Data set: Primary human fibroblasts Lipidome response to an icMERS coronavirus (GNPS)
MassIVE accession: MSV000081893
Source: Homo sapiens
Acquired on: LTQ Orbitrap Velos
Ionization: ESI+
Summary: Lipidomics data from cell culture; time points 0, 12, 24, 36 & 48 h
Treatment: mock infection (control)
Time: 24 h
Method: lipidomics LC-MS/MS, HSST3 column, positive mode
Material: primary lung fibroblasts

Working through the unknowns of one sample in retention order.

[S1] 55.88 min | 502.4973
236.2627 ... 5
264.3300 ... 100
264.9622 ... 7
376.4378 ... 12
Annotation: Ion formula probably C34H64NO+. This scan alone may not settle the call. Much of the strong signal is not assigned to this ion.

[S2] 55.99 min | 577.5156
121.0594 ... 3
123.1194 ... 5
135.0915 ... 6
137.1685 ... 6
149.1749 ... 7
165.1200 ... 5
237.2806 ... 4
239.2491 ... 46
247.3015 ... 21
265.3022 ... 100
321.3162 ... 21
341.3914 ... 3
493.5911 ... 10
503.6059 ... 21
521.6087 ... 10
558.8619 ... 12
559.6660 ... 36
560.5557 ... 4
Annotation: Ion formula C37H69O4+; adduct and structure open. This scan alone may not settle the call.

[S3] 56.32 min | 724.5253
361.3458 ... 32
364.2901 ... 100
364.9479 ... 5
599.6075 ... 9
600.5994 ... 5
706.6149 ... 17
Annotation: Ion formula probably C41H75NO7P+.
Assigned peaks: 361.3458 C25H45O+

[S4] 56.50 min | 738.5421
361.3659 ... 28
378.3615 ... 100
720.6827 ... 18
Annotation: Ion formula C42H77NO7P+; adduct and structure open. This scan alone may not settle the call. Much of the strong signal is not assigned to this ion.

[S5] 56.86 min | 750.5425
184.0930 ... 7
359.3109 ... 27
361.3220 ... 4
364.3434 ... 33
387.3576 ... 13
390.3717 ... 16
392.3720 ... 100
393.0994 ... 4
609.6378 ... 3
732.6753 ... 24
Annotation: Ion formula probably C43H77NO7P+. This scan alone may not settle the call. Much of the strong signal is not assigned to this ion.

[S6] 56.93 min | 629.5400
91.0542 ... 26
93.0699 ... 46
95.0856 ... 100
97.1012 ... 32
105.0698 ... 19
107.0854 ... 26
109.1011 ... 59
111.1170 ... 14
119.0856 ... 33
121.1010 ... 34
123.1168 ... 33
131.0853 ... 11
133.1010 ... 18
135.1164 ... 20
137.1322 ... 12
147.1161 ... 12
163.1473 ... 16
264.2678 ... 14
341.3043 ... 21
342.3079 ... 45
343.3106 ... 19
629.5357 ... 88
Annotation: Small ions: 137.1322 C10H17+, 133.1010 C10H13+, 131.0853 C10H11+, 123.1168 C9H15+, 121.1010 C9H13+, 119.0856 C9H11+, 111.1170 C8H15+, 109.1011 C8H13+, 107.0854 C8H11+, 105.0698 C8H9+, 97.1012 C7H13+, 95.0856 C7H11+, 93.0699 C7H9+, 91.0542 C7H7+. No confident formula. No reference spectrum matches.

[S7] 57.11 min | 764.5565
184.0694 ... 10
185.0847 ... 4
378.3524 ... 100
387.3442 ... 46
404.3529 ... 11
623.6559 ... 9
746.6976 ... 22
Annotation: Ion formula C44H79NO7P+; adduct and structure open. Class: Glycerophospholipids. This scan alone may not settle the call.
Assigned peaks: 404.3529 C26H46NO2+ | 387.3442 C23H47O4+

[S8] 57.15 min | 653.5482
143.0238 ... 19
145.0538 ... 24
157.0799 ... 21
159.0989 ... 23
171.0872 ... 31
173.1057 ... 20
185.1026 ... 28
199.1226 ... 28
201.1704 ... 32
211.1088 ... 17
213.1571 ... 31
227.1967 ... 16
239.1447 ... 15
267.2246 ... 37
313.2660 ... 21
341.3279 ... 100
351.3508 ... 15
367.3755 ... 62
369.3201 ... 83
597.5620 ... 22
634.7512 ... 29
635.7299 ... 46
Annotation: Ion formula C43H73O4+; adduct and structure open. This scan alone may not settle the call.

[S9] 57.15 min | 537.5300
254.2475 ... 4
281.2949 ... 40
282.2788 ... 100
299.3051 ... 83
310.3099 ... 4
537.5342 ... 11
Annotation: C34H69N2O2+; most likely C34H68N2O2 as [M+H]+. No structure assigned. Class: Fatty Acyls.
Ranked candidates for C34H68N2O2 [M+H]+: N-[2-(hexadecanoylamino)ethyl]hexadecanamide, CCCCCCCCCCCCCCCC(=O)NCCNC(=O)CCCCCCCCCCCCCCC: 30% | CCCCCCCCCCCCCCCCCC(=O)NCCNC(=O)CCCCCCCCCCCCC (in silico): 4% | not listed: 66%
Assigned peaks: 537.5342 precursor | 310.3099 C20H40NO+ | 299.3051 C18H39N2O+ | 282.2788 C18H36NO+ | 281.2949 C18H37N2+

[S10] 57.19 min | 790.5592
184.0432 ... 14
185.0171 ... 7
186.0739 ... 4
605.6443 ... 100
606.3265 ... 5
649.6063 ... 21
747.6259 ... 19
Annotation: Ion formula probably C42H81NO10P+. This scan alone may not settle the call. Much of the strong signal is not assigned to this ion.

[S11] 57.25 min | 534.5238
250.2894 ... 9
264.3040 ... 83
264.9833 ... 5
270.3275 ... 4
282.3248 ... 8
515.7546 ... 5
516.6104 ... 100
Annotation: Ion formula C35H68NO2+; adduct and structure open. This scan alone may not settle the call. Much of the strong signal is not assigned to this ion.

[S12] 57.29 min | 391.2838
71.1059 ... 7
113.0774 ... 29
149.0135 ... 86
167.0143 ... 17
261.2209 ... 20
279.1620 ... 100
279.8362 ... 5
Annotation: Ion formula probably C24H39O4+. This scan alone may not settle the call. Much of the strong signal is not assigned to this ion.

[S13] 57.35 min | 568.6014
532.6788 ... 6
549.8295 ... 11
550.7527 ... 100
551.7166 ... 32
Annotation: Ion formula C37H78NO2+; adduct and structure open. This scan alone may not settle the call.

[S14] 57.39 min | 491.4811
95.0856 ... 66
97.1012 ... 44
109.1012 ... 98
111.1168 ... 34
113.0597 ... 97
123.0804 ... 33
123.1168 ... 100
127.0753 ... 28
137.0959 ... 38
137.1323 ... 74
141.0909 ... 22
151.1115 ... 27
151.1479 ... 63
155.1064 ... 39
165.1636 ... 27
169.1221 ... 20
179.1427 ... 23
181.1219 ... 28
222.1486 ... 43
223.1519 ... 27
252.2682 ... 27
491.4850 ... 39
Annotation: C33H63O2+; most likely C33H62O2 as [M+H]+. No structure assigned.
Ranked candidates for C33H62O2 [M+H]+: CCCCCCCCCCCCCCCCCCCCCCCCCCCCC1=CC(C)OC1=O (in silico): 13% | not listed: 87%
Assigned peaks: 491.4850 precursor | 181.1219 C11H17O2+ | 179.1427 C12H19O+ | 169.1221 C10H17O2+ | 165.1636 C12H21+ | 155.1064 C9H15O2+ | 151.1479 C11H19+ | 151.1115 C10H15O+ | 141.0909 C8H13O2+ | 137.1323 C10H17+ | 137.0959 C9H13O+ | 127.0753 C7H11O2+ | 123.1168 C9H15+ | 123.0804 C8H11O+ | 113.0597 C6H9O2+ | 111.1168 C8H15+ | 109.1012 C8H13+ | 97.1012 C7H13+ | 95.0856 C7H11+

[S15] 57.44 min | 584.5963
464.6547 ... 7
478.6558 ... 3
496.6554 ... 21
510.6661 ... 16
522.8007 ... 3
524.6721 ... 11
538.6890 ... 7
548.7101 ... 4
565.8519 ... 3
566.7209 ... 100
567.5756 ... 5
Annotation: Reads as inorganic or metal-containing ion. This scan alone may not settle the call.

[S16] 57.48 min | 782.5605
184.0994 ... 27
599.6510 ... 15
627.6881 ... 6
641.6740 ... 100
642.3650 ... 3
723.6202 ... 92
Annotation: Ion formula probably C42H82NNaO8P+. This scan alone may not settle the call. Much of the strong signal is not assigned to this ion.

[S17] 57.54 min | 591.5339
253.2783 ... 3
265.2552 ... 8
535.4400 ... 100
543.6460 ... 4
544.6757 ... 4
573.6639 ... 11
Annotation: Ion formula C38H71O4+; adduct and structure open. This scan alone may not settle the call. Much of the strong signal is not assigned to this ion.

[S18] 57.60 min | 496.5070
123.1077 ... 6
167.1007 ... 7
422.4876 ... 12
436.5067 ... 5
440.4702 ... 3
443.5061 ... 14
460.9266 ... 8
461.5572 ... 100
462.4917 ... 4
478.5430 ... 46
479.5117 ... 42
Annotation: Reads as inorganic or metal-containing ion. This scan alone may not settle the call.

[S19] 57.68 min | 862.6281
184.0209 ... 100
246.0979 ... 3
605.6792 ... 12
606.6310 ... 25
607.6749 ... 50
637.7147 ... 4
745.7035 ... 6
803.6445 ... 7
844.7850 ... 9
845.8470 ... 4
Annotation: Ion formula probably C50H89NO8P+. This scan alone may not settle the call.

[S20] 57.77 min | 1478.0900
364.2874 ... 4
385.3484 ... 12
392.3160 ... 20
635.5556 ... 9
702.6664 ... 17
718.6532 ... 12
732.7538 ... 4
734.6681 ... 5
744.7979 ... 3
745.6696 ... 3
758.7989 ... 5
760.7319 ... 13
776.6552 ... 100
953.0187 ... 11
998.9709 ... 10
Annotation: Ion formula C82H156N2NaO14P2+; adduct and structure open. This ion alone may not settle the call. Much of the strong signal is not assigned to this ion.

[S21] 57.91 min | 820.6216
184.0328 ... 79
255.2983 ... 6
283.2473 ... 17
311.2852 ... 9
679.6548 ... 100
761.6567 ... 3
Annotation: Ion formula probably C48H87NO7P+. This scan alone may not settle the call.

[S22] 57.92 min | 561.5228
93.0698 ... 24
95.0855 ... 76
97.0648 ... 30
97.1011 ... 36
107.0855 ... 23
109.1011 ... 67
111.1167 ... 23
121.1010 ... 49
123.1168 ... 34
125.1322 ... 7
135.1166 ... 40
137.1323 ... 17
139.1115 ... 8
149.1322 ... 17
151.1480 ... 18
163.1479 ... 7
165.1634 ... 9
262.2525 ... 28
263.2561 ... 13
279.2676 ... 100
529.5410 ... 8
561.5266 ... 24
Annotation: C37H69O3+; most likely C37H68O3 as [M+H]+. No structure assigned.
Assigned peaks: 561.5266 precursor | 279.2676 C19H35O+ | 165.1634 C12H21+ | 163.1479 C12H19+ | 151.1480 C11H19+ | 149.1322 C11H17+ | 139.1115 C9H15O+ | 137.1323 C10H17+ | 135.1166 C10H15+ | 125.1322 C9H17+ | 123.1168 C9H15+ | 121.1010 C9H13+ | 111.1167 C8H15+ | 109.1011 C8H13+ | 107.0855 C8H11+ | 97.1011 C7H13+ | 97.0648 C6H9O+ | 95.0855 C7H11+ | 93.0698 C7H9+
